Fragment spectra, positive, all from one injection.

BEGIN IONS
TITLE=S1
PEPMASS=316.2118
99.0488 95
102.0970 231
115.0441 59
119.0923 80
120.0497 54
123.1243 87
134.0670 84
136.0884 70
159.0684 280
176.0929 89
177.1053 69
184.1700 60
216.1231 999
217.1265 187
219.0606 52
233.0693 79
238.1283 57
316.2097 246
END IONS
Fragment formulas: 216.1231 C10H18NO4+, 184.1700 C11H22NO+, 176.0929 C7H14NO4+. Ion formula probably C16H30NO5+. It comes off at 1.5 min.
Chance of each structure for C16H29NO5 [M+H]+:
- COC(=O)CCC(=O)OCCN1C(C)(C)CC(O)CC1(C)C: 0.29
- C=C(CC(=O)OC)OOCCN1C(C)(C)CC(O)CC1(C)C: 0.12
- something else: 0.59

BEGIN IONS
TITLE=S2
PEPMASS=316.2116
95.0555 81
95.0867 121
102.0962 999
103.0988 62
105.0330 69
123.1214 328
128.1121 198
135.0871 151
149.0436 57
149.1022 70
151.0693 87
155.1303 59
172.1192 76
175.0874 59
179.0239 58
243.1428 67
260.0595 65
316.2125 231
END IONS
Ion formula probably C16H30NO5+. This scan alone may not settle the call. Much of the strong signal is not assigned to this ion. It comes off at 2.3 min.

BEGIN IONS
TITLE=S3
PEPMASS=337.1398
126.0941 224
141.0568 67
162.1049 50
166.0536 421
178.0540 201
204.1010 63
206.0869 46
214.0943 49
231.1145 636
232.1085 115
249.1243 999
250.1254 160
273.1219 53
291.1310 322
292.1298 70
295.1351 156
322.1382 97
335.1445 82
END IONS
Assigned ions: 249.1243 C13H17N2O3+, 231.1145 C13H15N2O2+. Likely formula C16H20N2O6 ([M+H]+, ion C16H21N2O6+). It comes off at 2.5 min.

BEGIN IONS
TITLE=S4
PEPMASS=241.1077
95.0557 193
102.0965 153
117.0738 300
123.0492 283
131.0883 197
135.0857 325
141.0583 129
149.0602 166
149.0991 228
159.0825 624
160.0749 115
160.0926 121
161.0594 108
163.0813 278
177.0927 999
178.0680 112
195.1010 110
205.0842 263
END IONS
Neutral losses: CH2O2 + H2O to 177.0927. Ion formula probably C12H17O5+. It comes off at 2.6 min.

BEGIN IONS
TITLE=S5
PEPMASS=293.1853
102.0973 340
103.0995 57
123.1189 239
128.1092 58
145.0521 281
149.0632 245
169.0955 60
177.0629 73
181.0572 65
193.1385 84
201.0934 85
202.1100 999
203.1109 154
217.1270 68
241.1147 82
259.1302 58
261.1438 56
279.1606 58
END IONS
Likely formula C16H24N2O3 ([M+H]+, ion C16H25N2O3+). It comes off at 2.6 min.

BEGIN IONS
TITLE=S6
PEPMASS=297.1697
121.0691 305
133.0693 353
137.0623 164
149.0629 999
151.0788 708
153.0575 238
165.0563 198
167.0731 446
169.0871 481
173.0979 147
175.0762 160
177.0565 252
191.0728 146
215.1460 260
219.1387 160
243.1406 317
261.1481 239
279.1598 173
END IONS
Neutral losses: H2O to 279.1598, 3 H2O to 243.1406. It comes off at 2.6 min.

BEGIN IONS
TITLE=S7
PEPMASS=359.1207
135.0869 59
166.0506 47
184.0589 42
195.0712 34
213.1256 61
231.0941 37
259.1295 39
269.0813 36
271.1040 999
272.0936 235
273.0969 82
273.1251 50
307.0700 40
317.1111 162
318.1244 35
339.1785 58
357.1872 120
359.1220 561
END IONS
Neutral losses: C2H2O to 317.1111. Ion formula probably C16H20N2NaO6+. This ion alone may not settle the call. It comes off at 2.6 min.

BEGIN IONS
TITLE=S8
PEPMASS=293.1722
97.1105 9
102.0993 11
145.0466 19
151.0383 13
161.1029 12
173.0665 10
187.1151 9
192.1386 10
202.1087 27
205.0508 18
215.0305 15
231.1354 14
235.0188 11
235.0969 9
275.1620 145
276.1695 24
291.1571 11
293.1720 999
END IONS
Likely formula C15H26O4 ([M+Na]+, ion C15H26NaO4+). This scan alone may not settle the call. It comes off at 2.8 min.

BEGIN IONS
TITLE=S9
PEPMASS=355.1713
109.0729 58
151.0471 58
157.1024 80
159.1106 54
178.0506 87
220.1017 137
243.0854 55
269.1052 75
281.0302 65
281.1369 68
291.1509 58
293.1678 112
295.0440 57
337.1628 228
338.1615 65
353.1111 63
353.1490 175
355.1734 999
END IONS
Neutral losses: H2O to 337.1628. Fragments with one fitting formula: 157.1024 C12H13+. It comes off at 2.8 min.

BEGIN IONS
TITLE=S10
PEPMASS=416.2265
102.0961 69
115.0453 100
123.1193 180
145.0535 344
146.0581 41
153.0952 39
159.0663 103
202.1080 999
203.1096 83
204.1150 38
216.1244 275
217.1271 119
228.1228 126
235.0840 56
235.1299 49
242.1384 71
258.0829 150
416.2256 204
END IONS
Likely formula C20H33NO8 ([M+H]+, ion C20H34NO8+). This scan alone may not settle the call. It comes off at 2.9 min.
Chance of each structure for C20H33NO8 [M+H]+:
- COC(=O)CCC(=O)OCCN1C(C)(C)CC(OC(=O)CCC(=O)O)CC1(C)C (in silico): 0.16
- something else: 0.84

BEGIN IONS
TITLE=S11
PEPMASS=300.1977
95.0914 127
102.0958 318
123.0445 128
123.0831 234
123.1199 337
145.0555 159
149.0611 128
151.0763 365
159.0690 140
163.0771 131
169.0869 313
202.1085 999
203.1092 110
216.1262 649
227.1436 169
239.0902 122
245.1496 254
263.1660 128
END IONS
No confident match or formula. It comes off at 2.9 min.

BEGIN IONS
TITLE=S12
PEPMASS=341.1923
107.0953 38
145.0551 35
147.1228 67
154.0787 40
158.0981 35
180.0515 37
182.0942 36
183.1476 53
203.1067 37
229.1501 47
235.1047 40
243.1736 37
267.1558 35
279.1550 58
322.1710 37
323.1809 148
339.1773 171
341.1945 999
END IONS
Not annotated. It comes off at 3.0 min.

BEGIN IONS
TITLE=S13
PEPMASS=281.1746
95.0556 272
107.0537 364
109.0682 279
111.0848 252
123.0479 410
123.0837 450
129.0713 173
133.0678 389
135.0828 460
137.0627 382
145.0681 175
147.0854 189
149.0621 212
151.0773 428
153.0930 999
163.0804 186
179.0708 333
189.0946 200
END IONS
Ion formula C16H25O4+; adduct and structure open. Much of the strong signal is not assigned to this ion. It comes off at 3.0 min.

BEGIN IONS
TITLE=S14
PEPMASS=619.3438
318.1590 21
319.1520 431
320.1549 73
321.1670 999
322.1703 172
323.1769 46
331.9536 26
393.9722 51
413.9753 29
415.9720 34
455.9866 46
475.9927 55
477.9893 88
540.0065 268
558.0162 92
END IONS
Ion formula probably C32H52NaO10+. It comes off at 3.0 min.

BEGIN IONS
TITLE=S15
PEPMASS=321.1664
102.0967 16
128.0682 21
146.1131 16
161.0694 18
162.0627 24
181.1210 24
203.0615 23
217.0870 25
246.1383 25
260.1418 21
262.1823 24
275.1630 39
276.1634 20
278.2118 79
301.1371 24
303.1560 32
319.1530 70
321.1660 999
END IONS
Neutral losses: CH2O2 to 275.1630. It comes off at 3.2 min.

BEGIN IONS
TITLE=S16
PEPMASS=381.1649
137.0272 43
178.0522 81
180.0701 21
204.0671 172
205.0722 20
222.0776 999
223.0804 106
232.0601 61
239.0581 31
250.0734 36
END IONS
Likely formula C18H24N2O7 ([M+H]+, ion C18H25N2O7+). Class: Carboxylic acids and derivatives. It comes off at 3.2 min.

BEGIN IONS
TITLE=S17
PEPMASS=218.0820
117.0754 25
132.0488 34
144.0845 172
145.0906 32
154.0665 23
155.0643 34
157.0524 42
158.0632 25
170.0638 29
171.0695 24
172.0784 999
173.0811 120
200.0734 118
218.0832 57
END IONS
Neutral losses: H2O to 200.0734, CH2O2 to 172.0784. It comes off at 3.2 min.

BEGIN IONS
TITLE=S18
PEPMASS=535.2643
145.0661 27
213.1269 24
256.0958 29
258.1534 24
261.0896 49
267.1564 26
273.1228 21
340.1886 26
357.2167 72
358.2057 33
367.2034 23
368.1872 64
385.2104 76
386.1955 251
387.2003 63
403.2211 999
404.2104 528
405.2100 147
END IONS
Fragment formulas: 405.2100 C26H29O4+, 404.2104 C22H30NO6+, 368.1872 C22H26NO4+. Ion formula probably C27H39N2O9+. It comes off at 3.3 min.

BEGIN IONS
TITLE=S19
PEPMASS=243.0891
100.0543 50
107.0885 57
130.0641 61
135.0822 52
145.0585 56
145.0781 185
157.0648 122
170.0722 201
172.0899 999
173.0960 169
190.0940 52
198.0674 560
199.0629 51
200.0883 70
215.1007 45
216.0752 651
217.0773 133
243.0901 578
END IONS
[M+H]+ of C12H10N4O2, probably lumichrome, Cc1cc2nc3[nH]c(=O)[nH]c(=O)c3nc2cc1C. It comes off at 3.4 min.

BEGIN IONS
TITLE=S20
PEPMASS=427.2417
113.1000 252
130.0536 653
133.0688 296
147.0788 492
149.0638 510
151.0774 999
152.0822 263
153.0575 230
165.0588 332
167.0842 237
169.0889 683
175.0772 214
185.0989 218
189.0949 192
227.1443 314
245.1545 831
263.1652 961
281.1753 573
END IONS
Fragments with one fitting formula: 151.0774 C9H11O2+. It comes off at 3.4 min.

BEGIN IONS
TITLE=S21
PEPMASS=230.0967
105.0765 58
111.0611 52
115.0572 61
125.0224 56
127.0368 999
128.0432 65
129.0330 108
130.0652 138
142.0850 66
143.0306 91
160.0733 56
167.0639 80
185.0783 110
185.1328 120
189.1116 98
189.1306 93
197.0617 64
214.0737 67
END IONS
Assigned ions: 167.0639 C8H11N2S+, 130.0652 C9H8N+, 115.0572 C6H11S+. Ion formula probably C9H16N3O2S+. It comes off at 3.4 min.

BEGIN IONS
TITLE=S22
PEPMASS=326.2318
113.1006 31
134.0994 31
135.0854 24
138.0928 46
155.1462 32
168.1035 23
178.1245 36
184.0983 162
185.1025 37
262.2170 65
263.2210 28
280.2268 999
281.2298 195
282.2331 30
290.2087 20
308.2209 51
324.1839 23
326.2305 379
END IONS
Neutral losses: CH2O2 to 280.2268. Likely formula C18H31NO4 ([M+H]+, ion C18H32NO4+). It comes off at 3.4 min.

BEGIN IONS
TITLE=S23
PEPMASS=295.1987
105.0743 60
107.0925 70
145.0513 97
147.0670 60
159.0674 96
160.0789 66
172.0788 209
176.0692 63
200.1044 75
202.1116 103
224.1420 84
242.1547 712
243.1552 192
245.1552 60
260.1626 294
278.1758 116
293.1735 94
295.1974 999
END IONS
Neutral losses: NH3 to 278.1758, H2O + NH3 to 260.1626. It comes off at 3.5 min.

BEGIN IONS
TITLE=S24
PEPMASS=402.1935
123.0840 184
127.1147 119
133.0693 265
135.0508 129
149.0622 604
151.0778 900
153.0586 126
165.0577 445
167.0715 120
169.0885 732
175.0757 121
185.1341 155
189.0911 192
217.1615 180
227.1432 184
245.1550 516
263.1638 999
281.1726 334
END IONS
Likely formula C19H31NO6S ([M+H]+, ion C19H32NO6S+). It comes off at 3.5 min.

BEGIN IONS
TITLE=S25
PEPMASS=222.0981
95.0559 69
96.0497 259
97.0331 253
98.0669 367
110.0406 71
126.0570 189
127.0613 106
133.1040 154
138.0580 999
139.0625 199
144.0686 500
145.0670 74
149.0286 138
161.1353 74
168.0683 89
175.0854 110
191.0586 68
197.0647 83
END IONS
Likely formula C8H15NO6 ([M+H]+, ion C8H16NO6+). Much of the strong signal is not assigned to this ion. It comes off at 3.5 min.

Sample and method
Organism or sample type: Trachymyrmex septentrionalis fungus garden with Trichoderma
Mass spectrometer: impact
Sample metadata: material: fungus garden; extract: dichloromethane-methanol 2:1
Project: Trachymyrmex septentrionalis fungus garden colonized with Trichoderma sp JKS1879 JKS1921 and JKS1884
